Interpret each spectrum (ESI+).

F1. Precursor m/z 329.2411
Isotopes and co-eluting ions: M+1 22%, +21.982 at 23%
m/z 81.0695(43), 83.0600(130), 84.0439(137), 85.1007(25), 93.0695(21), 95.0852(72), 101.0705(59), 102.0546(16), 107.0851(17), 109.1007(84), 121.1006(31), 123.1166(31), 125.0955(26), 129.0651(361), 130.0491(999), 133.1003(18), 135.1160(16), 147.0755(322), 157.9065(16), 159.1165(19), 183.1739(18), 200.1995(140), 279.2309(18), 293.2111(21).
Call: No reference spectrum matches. No formula scored well. Low-mass fragments fit 147.0755 C5H11N2O3+, 130.0491 C5H8NO3+, 129.0651 C5H9N2O2+, 109.1007 C8H13+, 101.0705 C4H9N2O+, 95.0852 C7H11+, 84.0439 C4H6NO+, 83.0600 C4H7N2+. RT 81 s. CE 27.

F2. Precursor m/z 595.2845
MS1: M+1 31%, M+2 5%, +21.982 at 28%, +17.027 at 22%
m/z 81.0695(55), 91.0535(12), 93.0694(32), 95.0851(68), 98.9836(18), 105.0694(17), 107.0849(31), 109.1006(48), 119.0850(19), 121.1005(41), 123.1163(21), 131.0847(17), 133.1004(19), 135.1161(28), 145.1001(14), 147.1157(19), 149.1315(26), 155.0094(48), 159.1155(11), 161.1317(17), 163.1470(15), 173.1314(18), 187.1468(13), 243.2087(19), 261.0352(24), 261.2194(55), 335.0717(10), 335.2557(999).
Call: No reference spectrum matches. No formula scored well. Low-mass fragments fit 95.0851 C7H11+, 81.0695 C6H9+. RT 84 s. CE 27.

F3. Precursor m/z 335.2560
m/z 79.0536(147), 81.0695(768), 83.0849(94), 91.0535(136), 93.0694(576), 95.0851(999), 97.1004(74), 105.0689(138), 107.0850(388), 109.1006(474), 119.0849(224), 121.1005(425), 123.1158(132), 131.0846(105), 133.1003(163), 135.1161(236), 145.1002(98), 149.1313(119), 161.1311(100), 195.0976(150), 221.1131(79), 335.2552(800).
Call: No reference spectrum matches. Ranked ion formulas (unconfirmed): C19H36NaO3+ 0.28. Low-mass fragments fit 161.1311 C12H17+, 149.1313 C11H17+, 145.1002 C11H13+, 135.1161 C10H15+, 133.1003 C10H13+, 131.0846 C10H11+, 123.1158 C9H15+, 121.1005 C9H13+, 119.0849 C9H11+, 109.1006 C8H13+, 107.0850 C8H11+, 105.0689 C8H9+, 97.1004 C7H13+, 95.0851 C7H11+, 93.0694 C7H9+, 91.0535 C7H7+, 83.0849 C6H11+, 81.0695 C6H9+, 79.0536 C6H7+. The spectrum may be mixed. RT 85 s. CE 27.

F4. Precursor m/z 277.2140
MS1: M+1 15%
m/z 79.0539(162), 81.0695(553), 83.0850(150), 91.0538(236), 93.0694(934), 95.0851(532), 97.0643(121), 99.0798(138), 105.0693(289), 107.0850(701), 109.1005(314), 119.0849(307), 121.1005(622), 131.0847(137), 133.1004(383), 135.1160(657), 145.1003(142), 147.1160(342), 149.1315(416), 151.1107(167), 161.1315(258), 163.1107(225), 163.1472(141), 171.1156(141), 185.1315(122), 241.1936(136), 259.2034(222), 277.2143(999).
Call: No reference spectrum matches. No formula scored well. Low-mass fragments fit 163.1472 C12H19+, 163.1107 C11H15O+, 161.1315 C12H17+, 151.1107 C10H15O+, 149.1315 C11H17+, 147.1160 C11H15+, 145.1003 C11H13+, 135.1160 C10H15+, 133.1004 C10H13+, 131.0847 C10H11+, 121.1005 C9H13+, 119.0849 C9H11+, 109.1005 C8H13+, 107.0850 C8H11+, 105.0693 C8H9+, 99.0798 C6H11O+, 97.0643 C6H9O+, 95.0851 C7H11+, 93.0694 C7H9+, 91.0538 C7H7+, 83.0850 C6H11+, 81.0695 C6H9+, 79.0539 C6H7+. Possible markers: 91.0538 (benzyl or tropylium). RT 79 s. CE 27.

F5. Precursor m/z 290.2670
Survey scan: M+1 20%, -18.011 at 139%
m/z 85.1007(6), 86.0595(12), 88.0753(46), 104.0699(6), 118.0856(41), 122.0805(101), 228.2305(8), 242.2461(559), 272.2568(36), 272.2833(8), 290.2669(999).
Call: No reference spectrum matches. No formula scored well. Low-mass fragments fit 122.0805 C4H12NO3+, 118.0856 C5H12NO2+, 88.0753 C4H10NO+. RT 84 s. CE 27.

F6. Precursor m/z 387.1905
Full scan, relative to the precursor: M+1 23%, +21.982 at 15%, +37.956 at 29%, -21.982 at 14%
m/z 83.0488(66) [C5H7O+], 101.0591(46) [C5H9O2+], 105.0693(64) [C8H9+], 175.0143(281), 181.0248(13), 227.0451(21), 231.0767(108), 275.0659(151), 331.1281(999) [C17H19N2O5+ loss of C4H8], 387.1903(44) [C21H27N2O5+ (precursor)].
Call: Tentative composition C21H27N2O5+. This scan alone may not settle the call. Estimated probability 0.75. RT 81 s. CE 27.

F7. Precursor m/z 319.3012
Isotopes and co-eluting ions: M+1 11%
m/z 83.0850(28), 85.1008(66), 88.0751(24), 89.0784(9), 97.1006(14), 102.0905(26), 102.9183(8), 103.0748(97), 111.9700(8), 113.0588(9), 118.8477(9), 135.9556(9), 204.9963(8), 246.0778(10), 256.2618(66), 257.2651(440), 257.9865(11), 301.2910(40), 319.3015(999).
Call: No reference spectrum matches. No formula scored well. Low-mass fragments fit 103.0748 C5H11O2+, 102.0905 C5H12NO+, 88.0751 C4H10NO+, 85.1008 C6H13+, 83.0850 C6H11+. RT 81 s. CE 27.

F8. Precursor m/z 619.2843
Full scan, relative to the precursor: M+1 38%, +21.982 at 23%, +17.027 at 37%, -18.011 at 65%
m/z 79.0537(108) [C6H7+], 81.0696(120) [C6H9+], 91.0537(121) [C7H7+], 93.0692(194) [C7H9+], 95.0850(160) [C7H11+], 98.9836(133) [H4O4P+], 105.0692(112) [C8H9+], 107.0847(162) [C8H11+], 109.1007(110) [C8H13+], 117.0692(104) [C9H9+], 119.0847(137) [C9H11+], 121.1004(171) [C9H13+], 129.0536(139) [C6H9O3+], 131.0847(253) [C10H11+], 133.1004(169) [C10H13+], 135.1160(129) [C10H15+], 145.1002(122) [C11H13+], 147.1158(118) [C11H15+], 155.0093(215) [C3H8O5P+], 159.1157(198) [C12H15+], 185.1307(132) [C14H17+], 187.1469(127) [C14H19+], 201.1624(294) [C15H21+], 225.1620(96) [C17H21+], 267.2090(230) [C20H27+], 283.0175(95), 285.2198(140) [C20H29O+], 359.2556(999) [C23H35O3+].
Call: Likely the lipid LPI 20:5 (C29H47O12P, [M+H]+). Estimated probability 0.78. RT 83 s. CE 27.

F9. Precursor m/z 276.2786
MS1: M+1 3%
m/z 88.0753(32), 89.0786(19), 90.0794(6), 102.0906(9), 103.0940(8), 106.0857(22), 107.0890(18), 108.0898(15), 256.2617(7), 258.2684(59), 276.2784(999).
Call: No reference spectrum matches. No formula scored well. RT 79 s. CE 27.

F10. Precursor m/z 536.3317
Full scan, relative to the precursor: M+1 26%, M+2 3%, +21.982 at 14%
m/z 86.0960(19), 104.1064(133) [C5H14NO+], 184.0721(999) [C5H15NO4P+], 200.0392(22), 518.3207(38), 536.3311(67) [C26H51NO8P+ (precursor)].
Call: Tentatively the lipid LPC 18:2;O (C26H50NO8P, [M+H]+). Estimated probability 0.94. RT 84 s. CE 27.

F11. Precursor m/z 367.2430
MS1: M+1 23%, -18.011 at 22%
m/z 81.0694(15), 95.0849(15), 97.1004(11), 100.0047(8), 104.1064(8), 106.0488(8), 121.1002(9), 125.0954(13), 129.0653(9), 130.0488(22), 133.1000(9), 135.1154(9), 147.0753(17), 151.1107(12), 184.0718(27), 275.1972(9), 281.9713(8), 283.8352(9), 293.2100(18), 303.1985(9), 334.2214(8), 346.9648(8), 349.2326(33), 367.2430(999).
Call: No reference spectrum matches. No formula scored well. Low-mass fragments fit 151.1107 C10H15O+, 147.0753 C5H11N2O3+, 135.1154 C10H15+, 133.1000 C10H13+, 130.0488 C5H8NO3+, 129.0653 C5H9N2O2+, 125.0954 C8H13O+, 121.1002 C9H13+, 106.0488 C3H8NO3+, 104.1064 C5H14NO+, 97.1004 C7H13+, 95.0849 C7H11+, 81.0694 C6H9+. Possible markers: 104.1064 (choline). RT 83 s. CE 27.

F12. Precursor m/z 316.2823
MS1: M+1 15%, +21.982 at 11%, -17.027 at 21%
m/z 81.0695(156) [C6H9+], 82.0729(61), 85.1008(81) [C6H13+], 86.1040(38), 87.0436(765) [C4H7O2+], 88.0751(57) [C4H10NO+], 95.0851(158) [C7H11+], 96.0884(86), 102.0907(77) [C5H12NO+], 107.0847(42) [C8H11+], 109.1006(60) [C8H13+], 110.1038(54), 113.0956(88) [C7H13O+], 114.0987(51), 121.1002(47) [C9H13+], 123.1159(63) [C9H15+], 133.1004(59) [C10H13+], 134.1036(47), 148.1191(47), 149.1315(45) [C11H17+], 150.1349(63), 230.2462(99) [C14H32NO+ loss of C4H6O2], 244.2126(42), 254.2465(69) [C16H32NO+ loss of C2H6O2], 256.2617(975) [C16H34NO+ loss of C2H4O2], 262.2229(46), 280.2333(205), 316.2825(999) [C18H38NO3+ (precursor)].
Call: Tentative composition C18H38NO3+. Estimated probability 0.72. RT 79 s. CE 27.

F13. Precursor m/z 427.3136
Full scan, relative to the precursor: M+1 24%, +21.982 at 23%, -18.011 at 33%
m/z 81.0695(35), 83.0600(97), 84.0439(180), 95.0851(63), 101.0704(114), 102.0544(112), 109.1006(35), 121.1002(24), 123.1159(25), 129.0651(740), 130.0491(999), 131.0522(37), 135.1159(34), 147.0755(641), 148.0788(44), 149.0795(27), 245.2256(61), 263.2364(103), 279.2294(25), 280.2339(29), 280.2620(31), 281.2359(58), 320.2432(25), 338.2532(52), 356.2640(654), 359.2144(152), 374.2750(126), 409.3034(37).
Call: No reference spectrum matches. No formula scored well. Low-mass fragments fit 147.0755 C5H11N2O3+, 130.0491 C5H8NO3+, 129.0651 C5H9N2O2+, 102.0544 C4H8NO2+, 101.0704 C4H9N2O+, 95.0851 C7H11+, 84.0439 C4H6NO+, 83.0600 C4H7N2+. Possible markers: 84.0439 (glutamate or glutamine fragment). RT 81 s. CE 27.

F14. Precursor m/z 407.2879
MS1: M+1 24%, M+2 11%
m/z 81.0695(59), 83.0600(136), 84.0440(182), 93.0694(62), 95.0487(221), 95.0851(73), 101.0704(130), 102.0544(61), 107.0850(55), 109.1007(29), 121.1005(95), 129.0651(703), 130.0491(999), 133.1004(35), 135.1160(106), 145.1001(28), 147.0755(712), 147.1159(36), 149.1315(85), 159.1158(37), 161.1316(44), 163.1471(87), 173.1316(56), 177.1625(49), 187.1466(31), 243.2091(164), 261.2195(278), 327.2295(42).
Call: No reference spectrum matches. No formula scored well. Low-mass fragments fit 173.1316 C13H17+, 163.1471 C12H19+, 149.1315 C11H17+, 147.0755 C5H11N2O3+, 135.1160 C10H15+, 130.0491 C5H8NO3+, 129.0651 C5H9N2O2+, 121.1005 C9H13+, 107.0850 C8H11+, 102.0544 C4H8NO2+, 101.0704 C4H9N2O+, 95.0851 C7H11+, 95.0487 C6H7O+, 93.0694 C7H9+, 84.0440 C4H6NO+, 83.0600 C4H7N2+, 81.0695 C6H9+. Possible markers: 84.0440 (glutamate or glutamine fragment). RT 84 s. CE 27.

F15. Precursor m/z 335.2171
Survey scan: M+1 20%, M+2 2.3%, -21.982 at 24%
m/z 79.0539(13) [C6H7+], 81.0695(70) [C6H9+], 83.0848(6) [C6H11+], 91.0538(15) [C7H7+], 93.0694(54) [C7H9+], 95.0851(84) [C7H11+], 97.1006(6) [C7H13+], 105.0694(16) [C8H9+], 107.0850(32) [C8H11+], 109.1006(38) [C8H13+], 117.0689(6) [C9H9+], 119.0848(15) [C9H11+], 121.1005(36) [C9H13+], 123.1161(10) [C9H15+], 131.0846(10) [C10H11+], 133.1004(13) [C10H13+], 135.1160(21) [C10H15+], 145.0999(8) [C11H13+], 147.1157(8) [C11H15+], 149.1316(10) [C11H17+], 159.1154(7) [C12H15+], 161.1310(5) [C12H17+], 173.1312(6) [C13H17+], 195.0981(15) [C9H16NaO3+], 221.1129(6) [C11H18NaO3+], 235.1289(7) [C12H20NaO3+], 317.2071(6) [C18H30NaO3+ loss of H2O], 335.2170(999) [C18H32NaO4+ (precursor)].
Call: Tentative composition C18H32NaO4+. Estimated probability 0.65. RT 82 s. CE 27.

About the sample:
Sample origin: Helicoverpa armigera
Acquired on: Thermo Fusion Tribrid Orbitrap
Study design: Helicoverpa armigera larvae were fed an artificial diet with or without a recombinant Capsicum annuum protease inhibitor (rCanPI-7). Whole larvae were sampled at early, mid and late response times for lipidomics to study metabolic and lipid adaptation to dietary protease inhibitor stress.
Material: whole larvae
Time: late response (48 h)
Method: positive mode
Medium: artificial diet
Treatment: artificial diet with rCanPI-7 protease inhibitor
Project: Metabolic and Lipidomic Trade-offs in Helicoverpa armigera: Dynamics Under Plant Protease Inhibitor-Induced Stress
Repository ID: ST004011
